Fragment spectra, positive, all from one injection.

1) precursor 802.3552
above 15% of base peak: [361.083 [C20H13N2O5+], 362.089]
below 15%: [123.041, 123.081, 137.058, 181.084, 195.099, 197.080, 209.079, 237.110, 253.105, 363.093, 379.093 [C20H15N2O6+], 752.317, 770.330 [C42H48N3O11+ loss of CH4O], 771.335, 772.335, 802.352 [precursor]]
Annotation: C43H52N3O12+; most likely C43H51N3O12 as [M+H]+. No structure assigned. Estimated probability 0.72. Eluted at 406 s.
Structure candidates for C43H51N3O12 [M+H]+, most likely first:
  COC1C=COC2(C)Oc3c(C)c(O)c4c(O)c(c5c(nc6cc(C)ccn65)c4c3C2=O)NC(=O)C(C)=CC=CC(C)C(O)C(C)C(O)C(C)(O)C(OC(C)=O)C1C: 0.11
  COC1C=COC2(C)Oc3c(C)c(O)c4c(O)c(c5c(nc6cc(C)ccn65)c4c3C2=O)NC(=O)C(C)=CC=CC(C)C(O)C(C)(O)C(O)C(C)C(OC(C)=O)C1C: 0.09
  COC1C=COC2(C)Oc3c(C)c(O)c4c(O)c(c(C=Nc5ccncc5)c(O)c4c3C2=O)NC(=O)C(C)=CC=CC(C)C(O)C(C)C(O)C(C)C(OC(C)=O)C1C: 0.07
  COC1C=COC2(C)Oc3c(C)c(O)c4c(O)c(c5c(nc6cc(CO)ccn65)c4c3C2=O)NC(=O)C(C)=CC=CC(C)C(O)C(C)C(O)C(C)C(OC(C)=O)C1C: 0.06
  COC1C=COC2(C)Oc3c(C)c(O)c4c(O)c(c(C=Nc5ccccn5)c(O)c4c3C2=O)NC(=O)C(C)=CC=CC(C)C(O)C(C)C(O)C(C)C(OC(C)=O)C1C: 0.04
  other: 0.63

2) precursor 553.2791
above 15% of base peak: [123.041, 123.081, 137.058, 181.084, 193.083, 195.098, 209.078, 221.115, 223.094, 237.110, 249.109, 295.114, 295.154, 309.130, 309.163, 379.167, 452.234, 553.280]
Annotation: No formula scored well. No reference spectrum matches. Eluted at 421 s.

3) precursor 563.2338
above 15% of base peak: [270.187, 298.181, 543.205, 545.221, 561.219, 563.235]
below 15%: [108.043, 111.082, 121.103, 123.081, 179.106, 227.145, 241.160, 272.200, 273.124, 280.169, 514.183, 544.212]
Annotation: Mass differences fit H2O to 545.221. No formula scored well. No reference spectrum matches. Eluted at 337 s.

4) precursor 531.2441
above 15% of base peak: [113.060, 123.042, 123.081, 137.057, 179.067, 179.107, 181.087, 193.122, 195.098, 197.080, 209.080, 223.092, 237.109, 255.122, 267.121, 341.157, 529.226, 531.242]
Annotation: Fragments with one fitting formula: 113.060 C6H9O2+. No formula scored well. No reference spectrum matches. Eluted at 436 s.

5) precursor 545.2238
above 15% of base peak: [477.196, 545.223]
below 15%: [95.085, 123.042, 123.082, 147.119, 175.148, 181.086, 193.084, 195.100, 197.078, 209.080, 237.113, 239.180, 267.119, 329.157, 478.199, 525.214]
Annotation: Fragments with one fitting formula: 95.085 C7H11+. No formula scored well. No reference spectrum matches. Eluted at 380 s.

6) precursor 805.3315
above 15% of base peak: [369.086, 662.285, 663.289, 716.294, 748.320 [C43H49NaO10+•], 749.328 [C43H50NaO10+ loss of CN2O], 776.316, 777.320]
below 15%: [347.104, 370.087, 383.088, 384.097, 506.169, 550.131, 717.299, 722.303, 750.329, 754.333 [C44H50O11+•]]
Annotation: Best ion formula, uncertain: C44H50N2NaO11+. This ion alone may not settle the call. Estimated probability 0.57. Eluted at 374 s.

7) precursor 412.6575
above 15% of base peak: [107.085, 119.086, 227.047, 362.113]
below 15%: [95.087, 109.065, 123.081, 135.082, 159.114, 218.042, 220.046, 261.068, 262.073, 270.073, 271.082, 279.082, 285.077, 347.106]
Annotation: Fragments with one fitting formula: 119.086 C9H11+, 109.065 C7H9O+, 107.085 C8H11+. No formula scored well. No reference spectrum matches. Eluted at 374 s.

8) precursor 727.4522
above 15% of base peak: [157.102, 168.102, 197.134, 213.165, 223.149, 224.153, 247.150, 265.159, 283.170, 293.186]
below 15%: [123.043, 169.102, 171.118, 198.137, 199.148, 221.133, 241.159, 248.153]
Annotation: Fragments with one fitting formula: 171.118 C13H15+, 169.102 C13H13+, 157.102 C12H13+. No formula scored well. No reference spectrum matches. Eluted at 383 s.

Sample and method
Study organism: Homo sapiens
Acquired on: maXis
Extract: ethanol
Method: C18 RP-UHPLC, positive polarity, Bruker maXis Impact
Study: CIAO C18-LC-MS/MS Positive Polarity
Tags: fecal, plasma, food
